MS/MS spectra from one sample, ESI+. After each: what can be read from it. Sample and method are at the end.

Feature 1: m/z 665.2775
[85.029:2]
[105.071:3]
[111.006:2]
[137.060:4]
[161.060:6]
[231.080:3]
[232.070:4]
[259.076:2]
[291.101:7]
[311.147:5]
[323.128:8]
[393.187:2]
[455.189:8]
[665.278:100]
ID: By mass alone: 105.071 C8H9+, 85.029 C4H5O2+. Collision energy 27.5.

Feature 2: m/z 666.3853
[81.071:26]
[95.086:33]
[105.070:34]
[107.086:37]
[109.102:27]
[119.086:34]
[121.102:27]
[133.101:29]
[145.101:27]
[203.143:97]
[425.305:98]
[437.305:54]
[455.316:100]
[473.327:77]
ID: Best ion formula, uncertain: C35H56NO11+. Collision energy 27.5.
Assigned peaks: 81.071: C6H9+ | 95.086: C7H11+ | 105.070: C8H9+ | 107.086: C8H11+ | 109.102: C8H13+ | 119.086: C9H11+ | 121.102: C9H13+ | 133.101: C10H13+ | 145.101: C11H13+ | 203.143: C14H19O+ | 425.305: C28H41O3+ | 437.305: C29H41O3+ | 455.316: C29H43O4+ | 473.327: C29H45O5+

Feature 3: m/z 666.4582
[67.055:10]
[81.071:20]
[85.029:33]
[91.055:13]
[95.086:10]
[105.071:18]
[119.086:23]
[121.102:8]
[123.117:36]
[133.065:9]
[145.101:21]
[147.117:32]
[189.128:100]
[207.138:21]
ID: C37H64NO9+; most likely C37H60O9 as [M+NH4]+. No structure assigned. Collision energy 27.5.
Assigned peaks: 67.055: C5H7+ | 81.071: C6H9+ | 85.029: C4H5O2+ | 91.055: C7H7+ | 95.086: C7H11+ | 105.071: C8H9+ | 119.086: C9H11+ | 121.102: C9H13+ | 123.117: C9H15+ | 133.065: C9H9O+ | 145.101: C11H13+ | 147.117: C11H15+ | 189.128: C13H17O+ | 207.138: C13H19O2+

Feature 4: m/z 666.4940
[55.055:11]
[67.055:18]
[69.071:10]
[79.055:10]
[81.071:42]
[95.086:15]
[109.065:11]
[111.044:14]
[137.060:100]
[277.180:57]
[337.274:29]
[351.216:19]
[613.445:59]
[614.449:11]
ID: C38H68NO8+; most likely C38H64O8 as [M+NH4]+. No structure assigned. Collision energy 27.5.
Assigned peaks: 55.055: C4H7+ | 67.055: C5H7+ | 69.071: C5H9+ | 79.055: C6H7+ | 81.071: C6H9+ | 95.086: C7H11+ | 109.065: C7H9O+ | 111.044: C6H7O2+ | 137.060: C8H9O2+ | 277.180: C17H25O3+ | 337.274: C21H37O3+ | 351.216: C20H31O5+

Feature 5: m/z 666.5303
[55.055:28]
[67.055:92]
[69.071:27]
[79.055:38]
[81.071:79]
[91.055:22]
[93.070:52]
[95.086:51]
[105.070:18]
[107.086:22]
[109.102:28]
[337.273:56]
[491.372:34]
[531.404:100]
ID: By mass alone: 109.102 C8H13+, 107.086 C8H11+, 105.070 C8H9+, 95.086 C7H11+, 93.070 C7H9+, 91.055 C7H7+, 79.055 C6H7+. Often a marker: 91.055 (benzyl or tropylium); isomers are possible. Collision energy 27.5.

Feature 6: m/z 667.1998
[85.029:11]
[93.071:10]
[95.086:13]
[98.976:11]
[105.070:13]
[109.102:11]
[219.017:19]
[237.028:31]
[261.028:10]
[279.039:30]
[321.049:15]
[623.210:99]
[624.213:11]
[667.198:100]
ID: Best ion formula, uncertain: C32H36NaO14+. Collision energy 27.5.
Assigned peaks: 85.029: C4H5O2+ | 93.071: C7H9+ | 95.086: C7H11+ | 105.070: C8H9+ | 109.102: C8H13+ | 623.210: C31H36NaO12+ (CO2 lost) | 667.198: precursor

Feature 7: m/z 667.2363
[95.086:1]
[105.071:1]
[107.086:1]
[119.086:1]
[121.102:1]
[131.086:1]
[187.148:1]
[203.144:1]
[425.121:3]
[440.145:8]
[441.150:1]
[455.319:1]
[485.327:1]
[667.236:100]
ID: C33H40NaO13+; most likely C33H40O13 as [M+Na]+. No structure assigned. Class: Furanoid lignans. Collision energy 27.5.
Assigned peaks: 95.086: C7H11+ | 105.071: C8H9+ | 107.086: C8H11+ | 119.086: C9H11+ | 121.102: C9H13+ | 131.086: C10H11+ | 187.148: C14H19+ | 203.144: C14H19O+ | 425.121: C21H22NaO8+ | 440.145: C22H25NaO8+• | 667.236: precursor
Ranked candidates for C33H40O13 [M+Na]+: COc1cc(C2OCC3C(c4cc(OC)c(OC(CO)C(O)c5ccc(OC)c(O)c5OC)c(OC)c4)OCC23)cc(OC)c1O: 0.38 | COc1cc(C(O)C(CO)Oc2c(OC)cc(C3OCC4C(c5cc(OC)c(O)c(OC)c5)OCC34)cc2OC)cc(OC)c1O: 0.20 | other: 0.42

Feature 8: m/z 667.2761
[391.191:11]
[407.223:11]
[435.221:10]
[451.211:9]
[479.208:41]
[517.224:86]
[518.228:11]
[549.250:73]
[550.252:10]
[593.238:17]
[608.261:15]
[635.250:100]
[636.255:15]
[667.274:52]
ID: C37H39N4O8+; most likely C37H38N4O8 as [M+H]+. No structure assigned. Class: Tetrapyrroles and derivatives. Collision energy 27.5.
Assigned peaks: 391.191: C25H27O4+ | 435.221: C30H29NO2+• | 635.250: C36H35N4O7+ (CH4O lost) | 667.274: precursor

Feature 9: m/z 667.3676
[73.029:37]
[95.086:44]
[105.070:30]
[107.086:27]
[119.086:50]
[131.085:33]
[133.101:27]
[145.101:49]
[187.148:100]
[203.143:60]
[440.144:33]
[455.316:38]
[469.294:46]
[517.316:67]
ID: By mass alone: 145.101 C11H13+, 133.101 C10H13+, 131.085 C10H11+, 119.086 C9H11+, 107.086 C8H11+, 105.070 C8H9+, 95.086 C7H11+. Collision energy 27.5.

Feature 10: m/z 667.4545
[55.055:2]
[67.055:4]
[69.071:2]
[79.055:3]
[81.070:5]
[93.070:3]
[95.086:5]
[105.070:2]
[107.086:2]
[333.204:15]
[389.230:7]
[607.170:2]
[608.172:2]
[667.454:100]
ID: Best ion formula, uncertain: C39H64NaO7+. Collision energy 27.5.
Assigned peaks: 55.055: C4H7+ | 67.055: C5H7+ | 69.071: C5H9+ | 79.055: C6H7+ | 81.070: C6H9+ | 93.070: C7H9+ | 95.086: C7H11+ | 105.070: C8H9+ | 107.086: C8H11+ | 333.204: C18H30NaO4+ | 389.230: C21H34NaO5+ | 667.454: precursor

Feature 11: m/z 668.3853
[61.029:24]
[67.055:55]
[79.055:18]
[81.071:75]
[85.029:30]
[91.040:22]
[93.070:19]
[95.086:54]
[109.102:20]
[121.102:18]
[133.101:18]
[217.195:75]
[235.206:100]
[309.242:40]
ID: Best ion formula, uncertain: C31H58NO14+. Collision energy 27.5.
Assigned peaks: 61.029: C2H5O2+ | 67.055: C5H7+ | 79.055: C6H7+ | 81.071: C6H9+ | 85.029: C4H5O2+ | 91.040: C3H7O3+ | 93.070: C7H9+ | 95.086: C7H11+ | 109.102: C8H13+ | 121.102: C9H13+ | 133.101: C10H13+ | 217.195: C16H25+ | 235.206: C16H27O+ | 309.242: C19H33O3+

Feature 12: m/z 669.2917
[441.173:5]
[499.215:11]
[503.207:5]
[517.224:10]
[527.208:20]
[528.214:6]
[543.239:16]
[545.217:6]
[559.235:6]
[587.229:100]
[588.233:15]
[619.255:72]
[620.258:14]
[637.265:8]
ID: Best ion formula, uncertain: C37H41N4O8+. Collision energy 27.5.
Assigned peaks: 499.215: C34H29NO3+• | 503.207: C30H31O7+ | 527.208: C32H31O7+ | 545.217: C32H33O8+ | 587.229: C35H31N4O5+ (C2H10O3 lost) | 619.255: C36H35N4O6+ (CH6O2 lost)

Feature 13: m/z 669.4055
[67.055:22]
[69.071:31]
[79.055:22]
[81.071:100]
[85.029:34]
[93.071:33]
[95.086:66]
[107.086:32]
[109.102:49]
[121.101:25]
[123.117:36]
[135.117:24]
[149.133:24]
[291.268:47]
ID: C32H61O14+; most likely C32H60O14 as [M+H]+. No structure assigned. Class: Fatty Acyls. Collision energy 27.5.
Assigned peaks: 67.055: C5H7+ | 69.071: C5H9+ | 79.055: C6H7+ | 81.071: C6H9+ | 85.029: C4H5O2+ | 93.071: C7H9+ | 95.086: C7H11+ | 107.086: C8H11+ | 109.102: C8H13+ | 121.101: C9H13+ | 123.117: C9H15+ | 135.117: C10H15+ | 149.133: C11H17+ | 291.268: C20H35O+

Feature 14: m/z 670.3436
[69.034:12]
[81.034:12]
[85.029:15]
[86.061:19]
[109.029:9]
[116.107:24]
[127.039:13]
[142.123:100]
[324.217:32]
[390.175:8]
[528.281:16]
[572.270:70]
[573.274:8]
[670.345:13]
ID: Candidate ion formulas, none certain: C33H52NO13+, score 0.71. Assuming C33H52NO13+: fragments: 572.270 C27H42NO12+, 528.281 C26H42NO10+, 324.217 C18H30NO4+, 127.039 C6H7O3+, 109.029 C6H5O2+, 85.029 C4H5O2+, 81.034 C5H5O+, 69.034 C4H5O+. Collision energy 27.5.

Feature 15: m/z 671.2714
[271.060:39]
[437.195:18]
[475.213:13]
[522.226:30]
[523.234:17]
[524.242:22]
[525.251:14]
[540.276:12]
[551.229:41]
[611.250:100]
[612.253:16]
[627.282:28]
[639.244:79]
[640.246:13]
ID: Best ion formula, uncertain: C36H39N4O9+. Collision energy 27.5.
Assigned peaks: 271.060: C15H11O5+ | 437.195: C24H27N3O5+• | 540.276: C34H38NO5+ | 611.250: C34H35N4O7+ (C2H4O2 lost) | 627.282: C35H39N4O7+ (CO2 lost)

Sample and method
Species named by the depositors: Platycodon grandiflorus
Mass spectrometer: Q Exactive
Data set: Reference metabolome of Platycodon grandiflorus, several tissues, redundant spectra removed
